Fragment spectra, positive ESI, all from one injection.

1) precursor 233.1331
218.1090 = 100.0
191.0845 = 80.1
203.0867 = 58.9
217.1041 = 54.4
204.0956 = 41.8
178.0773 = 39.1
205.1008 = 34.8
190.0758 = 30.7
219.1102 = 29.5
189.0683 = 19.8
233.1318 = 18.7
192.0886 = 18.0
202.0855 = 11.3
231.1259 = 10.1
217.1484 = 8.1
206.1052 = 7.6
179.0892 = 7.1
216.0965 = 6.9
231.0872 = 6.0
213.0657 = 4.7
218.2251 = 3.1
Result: The ion is C18H17+. This scan alone may not settle the call. tR 4.6 min.

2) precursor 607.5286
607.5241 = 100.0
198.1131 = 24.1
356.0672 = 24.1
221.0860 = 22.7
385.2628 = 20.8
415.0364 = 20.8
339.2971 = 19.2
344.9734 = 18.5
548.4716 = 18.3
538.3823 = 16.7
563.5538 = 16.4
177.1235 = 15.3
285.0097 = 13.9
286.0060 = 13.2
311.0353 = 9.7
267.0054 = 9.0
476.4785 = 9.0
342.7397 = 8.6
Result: Reads as siloxane background ion. This scan alone may not settle the call. Estimated probability 0.93. tR 11.3 min.

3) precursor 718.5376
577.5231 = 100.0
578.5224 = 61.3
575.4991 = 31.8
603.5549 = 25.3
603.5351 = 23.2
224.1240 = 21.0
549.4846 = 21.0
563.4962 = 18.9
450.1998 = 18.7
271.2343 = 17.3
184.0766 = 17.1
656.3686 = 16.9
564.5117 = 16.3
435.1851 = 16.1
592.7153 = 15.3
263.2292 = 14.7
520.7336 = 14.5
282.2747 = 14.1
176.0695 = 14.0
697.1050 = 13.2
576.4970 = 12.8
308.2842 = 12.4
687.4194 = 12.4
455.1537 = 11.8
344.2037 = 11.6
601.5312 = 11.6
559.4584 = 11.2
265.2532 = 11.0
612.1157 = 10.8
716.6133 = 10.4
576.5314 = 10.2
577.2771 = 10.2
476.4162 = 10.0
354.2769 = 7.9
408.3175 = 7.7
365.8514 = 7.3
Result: The ion is C39H77NO8P+. tR 8.8 min.

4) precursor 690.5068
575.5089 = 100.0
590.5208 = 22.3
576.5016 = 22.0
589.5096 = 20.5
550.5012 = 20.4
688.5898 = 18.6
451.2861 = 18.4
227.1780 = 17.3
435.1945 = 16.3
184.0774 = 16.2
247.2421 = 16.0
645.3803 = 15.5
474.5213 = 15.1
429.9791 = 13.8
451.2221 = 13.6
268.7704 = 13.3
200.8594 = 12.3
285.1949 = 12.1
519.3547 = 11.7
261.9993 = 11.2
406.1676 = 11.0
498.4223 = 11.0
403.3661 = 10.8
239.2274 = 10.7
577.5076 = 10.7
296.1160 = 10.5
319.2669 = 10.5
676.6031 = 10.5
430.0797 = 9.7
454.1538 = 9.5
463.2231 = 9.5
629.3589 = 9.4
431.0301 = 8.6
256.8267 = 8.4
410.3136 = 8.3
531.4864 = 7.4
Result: Best ion formula, uncertain: C37H73NO8P+. This scan alone may not settle the call. tR 8.9 min.

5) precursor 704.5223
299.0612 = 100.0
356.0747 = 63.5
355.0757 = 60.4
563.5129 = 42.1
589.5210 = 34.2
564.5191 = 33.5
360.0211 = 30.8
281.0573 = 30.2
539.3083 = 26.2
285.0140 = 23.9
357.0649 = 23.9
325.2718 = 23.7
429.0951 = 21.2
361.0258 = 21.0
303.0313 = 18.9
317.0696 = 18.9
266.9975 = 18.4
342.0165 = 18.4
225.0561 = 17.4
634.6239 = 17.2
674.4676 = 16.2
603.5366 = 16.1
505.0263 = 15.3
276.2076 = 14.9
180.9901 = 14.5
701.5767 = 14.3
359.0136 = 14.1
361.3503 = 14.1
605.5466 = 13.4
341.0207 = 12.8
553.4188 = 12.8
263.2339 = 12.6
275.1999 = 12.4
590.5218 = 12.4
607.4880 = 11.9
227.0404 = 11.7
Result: Best ion formula, uncertain: C38H75NO8P+. tR 9.8 min.

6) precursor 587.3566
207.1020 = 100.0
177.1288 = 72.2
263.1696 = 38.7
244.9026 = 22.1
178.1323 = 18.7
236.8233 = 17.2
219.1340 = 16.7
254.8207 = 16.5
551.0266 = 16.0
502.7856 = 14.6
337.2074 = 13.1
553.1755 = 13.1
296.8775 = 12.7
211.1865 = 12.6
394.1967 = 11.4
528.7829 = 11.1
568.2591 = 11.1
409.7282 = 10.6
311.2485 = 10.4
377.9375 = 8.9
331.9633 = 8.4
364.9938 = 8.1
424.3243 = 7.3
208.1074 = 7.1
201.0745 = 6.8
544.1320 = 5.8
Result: [M+H]+ of C34H50O8; probably Cc1cc(CCC(=O)OCCOCCOCCOC(=O)CCc2cc(C)c(O)c(C(C)(C)C)c2)cc(C(C)(C)C)c1O or a near isomer. Much of the strong signal is not assigned to this ion. tR 7.5 min.

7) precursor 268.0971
268.0963 = 100.0 "C16H14NO3+ (precursor)"
212.1072 = 81.0 "C14H14NO+"
184.1136 = 54.5
213.1135 = 13.3
185.1144 = 9.2
240.1050 = 5.0
208.0746 = 4.9 "C14H10NO+"
180.0813 = 4.6 "C13H10N+"
181.0405 = 4.1
245.0435 = 4.1
231.0628 = 4.1
238.0312 = 3.8
181.0890 = 3.6
252.9851 = 3.6
195.1044 = 3.3
182.1106 = 3.2
240.1868 = 3.0
241.1115 = 2.7
213.0059 = 2.0
196.1091 = 1.8
164.9883 = 1.7
Result: Best ion formula, uncertain: C16H14NO3+. This scan alone may not settle the call. Estimated probability 0.89. tR 5.2 min.
Candidates, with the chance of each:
- Coumarin 343, O=C(O)c1cc2cc3c4c(c2oc1=O)CCCN4CCC3 as [M+H-H2O]+: 0.30
- Cc1cc(=O)oc2c1c(=O)n1c3c(cccc23)CCC1 as [M+H]+: 0.03
- none of these: 0.67

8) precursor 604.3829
177.1279 = 100.0 "C12H17O+"
207.1031 = 95.6 "C15H13N+•"
263.1616 = 74.5
219.1392 = 31.1
264.1713 = 20.9 "C16H24O3+•"
208.1075 = 19.6
178.1308 = 18.8
366.7330 = 11.7
450.1523 = 11.0
373.8314 = 9.5
404.8266 = 9.4
345.1997 = 9.1
306.9956 = 9.0
461.7729 = 9.0
374.2217 = 8.8
209.1035 = 8.7
261.2208 = 7.8 "C18H29O+"
334.9699 = 7.4
233.1218 = 7.3
511.2288 = 7.2
265.1724 = 6.6
367.6996 = 5.8
265.9123 = 5.4
336.2623 = 4.7
389.9887 = 4.1
Result: Best ion formula, uncertain: C34H54NO8+. This scan alone may not settle the call. Estimated probability 0.81. tR 7.5 min.

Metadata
Acquired on: maXis
Study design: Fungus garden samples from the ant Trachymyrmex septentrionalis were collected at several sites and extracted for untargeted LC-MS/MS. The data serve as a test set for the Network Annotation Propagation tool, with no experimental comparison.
Method: C18 reversed phase, ESI, maXis Q-TOF
Run type: standard
Study: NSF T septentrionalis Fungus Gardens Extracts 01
